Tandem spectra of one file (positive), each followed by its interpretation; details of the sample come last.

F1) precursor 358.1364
strong (30-100%) | 283.104 [C14H16N2NaO3+ (C2H5NO2 lost)]
medium (5-30%) | 261.123 [C14H17N2O3+ (C2H4NNaO2 lost)] 315.130 [C15H20N2NaO4+ (HNCO lost)] 326.110 [C15H17N3NaO4+ (CH4O lost)] 358.136 [C16H21N3NaO5+ (precursor)]
weak (0-5%) | 81.070 86.097 102.091 [C5H12NO+] 123.117 143.093 202.107 216.122 229.097 240.099 251.079
Annotation: C16H21N3NaO5+; most likely C16H21N3O5 as [M+Na]+. No structure assigned. This ion alone may not settle the call. (p = 0.76). Eluted at 3.0 min.

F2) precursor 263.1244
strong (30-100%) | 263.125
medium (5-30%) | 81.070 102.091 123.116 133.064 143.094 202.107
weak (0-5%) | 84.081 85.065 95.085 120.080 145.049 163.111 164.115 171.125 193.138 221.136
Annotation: Low-mass fragments fit 163.111 C11H15O+, 145.049 C6H9O4+, 123.116 C9H15+, 120.080 C8H10N+, 95.085 C7H11+, 85.065 C5H9O+, 84.081 C5H10N+, 81.070 C6H9+. Eluted at 3.4 min.

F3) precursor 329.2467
strong (30-100%) | 329.247 [C22H33O2+ (precursor)]
medium (5-30%) | 81.070 [C6H9+] 91.054 [C7H7+] 93.070 [C7H9+] 95.085 [C7H11+] 105.070 [C8H9+] 107.085 [C8H11+] 109.101 [C8H13+] 117.070 [C9H9+] 119.085 [C9H11+] 121.101 [C9H13+] 131.085 [C10H11+] 133.101 [C10H13+] 145.101 [C11H13+] 159.117 [C12H15+] 161.132 [C12H17+] 173.132 [C13H17+] 201.164 [C15H21+]
Annotation: Likely the lipid FA 22:5;O (C22H34O3, [M+H-H2O]+). (p = 0.83). Eluted at 5.4 min.

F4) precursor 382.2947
strong (30-100%) | 79.054 [C6H7+] 81.070 [C6H9+] 91.054 [C7H7+] 93.070 [C7H9+] 95.085 [C7H11+] 105.070 [C8H9+] 107.085 [C8H11+] 111.080 [C7H11O+] 117.070 [C9H9+] 119.085 [C9H11+] 121.065 [C8H9O+] 129.070 [C10H9+] 131.085 [C10H11+] 133.101 [C10H13+] 135.080 [C9H11O+] 139.075 [C8H11O2+] 143.085 [C11H11+] 161.096 [C11H13O+]
Annotation: C22H40NO4+; most likely C22H36O4 as [M+NH4]+. No structure assigned. (p = 0.84). Eluted at 5.8 min.
Ranked candidates for C22H36O4 [M+NH4]+: Ciprostene (calcium salt), CCCCCC(O)C=CC1C(O)CC2(C)CC(=CCCCC(=O)O)CC12 0.17; Clinprost, CCCCCC(O)C=CC1C(O)CC2C=C(CCCCC(=O)OC)CC21 0.07; not listed 0.76

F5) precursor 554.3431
strong (30-100%) | 88.039 [C3H6NO2+] 155.010 [C3H8O5P+] 297.277 [C19H37O2+] 354.336 [C22H44NO2+] 369.335 [C23H45O3+]
medium (5-30%) | 81.070 [C6H9+] 85.101 [C6H13+] 95.085 [C7H11+] 98.984 [H4O4P+] 102.091 [C5H12NO+] 104.107 [C5H14NO+] 106.050 [C3H8NO3+] 123.116 [C9H15+] 173.021 [C3H10O6P+] 184.073 [C5H15NO4P+] 382.331 [C23H44NO3+] 449.301 [C23H46O6P+] 509.280
Annotation: Likely the lipid LPS 20:0 (C26H52NO9P, [M+H]+). (p = 0.79). Eluted at 6.1 min.

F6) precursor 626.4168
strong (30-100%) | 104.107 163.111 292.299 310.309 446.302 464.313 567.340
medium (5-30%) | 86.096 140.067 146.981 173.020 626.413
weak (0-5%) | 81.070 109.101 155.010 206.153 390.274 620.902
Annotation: Low-mass fragments fit 163.111 C11H15O+, 104.107 C5H14NO+, 86.096 C5H12N+. Eluted at 6.3 min.

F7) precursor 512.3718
strong (30-100%) | 79.054 [C6H7+] 81.070 [C6H9+] 91.054 [C7H7+] 93.070 [C7H9+] 95.085 [C7H11+] 105.070 [C8H9+] 109.101 [C8H13+] 117.070 [C9H9+] 119.085 [C9H11+] 131.085 [C10H11+] 133.101 [C10H13+] 147.080 [C10H11O+] 149.096 [C10H13O+] 163.111 [C11H15O+] 183.041 187.112 [C13H15O+] 256.264 341.304 [C21H41O3+]
Annotation: Ion formula probably C32H50NO4+. (p = 0.84). Eluted at 6.9 min.

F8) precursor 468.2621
strong (30-100%) | 468.263 [C27H40ClNNaO2+ (precursor)]
medium (5-30%) | 305.150 [C19H22NaO2+] 311.294 320.173 [C20H25NaO2+•] 368.352 453.239 [C26H37ClNNaO2+•]
weak (0-5%) | 81.070 [C6H9+] 95.086 [C7H11+] 97.101 [C7H13+] 98.984 102.091 [C5H12NO+] 109.101 [C8H13+] 121.101 [C9H13+] 123.116 [C9H15+] 155.010 183.042 [C10H8NaO2+] 322.765 342.307
Annotation: Ion formula probably C27H40ClNNaO2+. This ion alone may not settle the call. (p = 0.64). Eluted at 7.0 min.

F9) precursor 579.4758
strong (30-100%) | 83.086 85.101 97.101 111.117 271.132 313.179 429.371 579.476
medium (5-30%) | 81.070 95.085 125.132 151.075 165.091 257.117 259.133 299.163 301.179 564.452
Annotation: Ranked ion formulas (unconfirmed): C39H63O3+, score 0.85. Assuming C39H63O3+: assigned ions: 429.371 C29H49O2+, 313.179 C20H25O3+, 301.179 C19H25O3+, 299.163 C19H23O3+, 271.132 C17H19O3+, 257.117 C16H17O3+, 165.091 C10H13O2+, 151.075 C9H11O2+, 125.132 C9H17+, 111.117 C8H15+, 97.101 C7H13+, 95.085 C7H11+, 85.101 C6H13+, 83.086 C6H11+, 81.070 C6H9+. Eluted at 8.7 min.

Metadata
Source: Homo sapiens
Acquired on: Q Exactive
Preparation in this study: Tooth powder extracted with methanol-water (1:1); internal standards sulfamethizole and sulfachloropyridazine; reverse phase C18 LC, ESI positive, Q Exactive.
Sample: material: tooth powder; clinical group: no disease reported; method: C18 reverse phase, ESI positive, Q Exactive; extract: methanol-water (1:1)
Data set: phase2 1000 teeth
MassIVE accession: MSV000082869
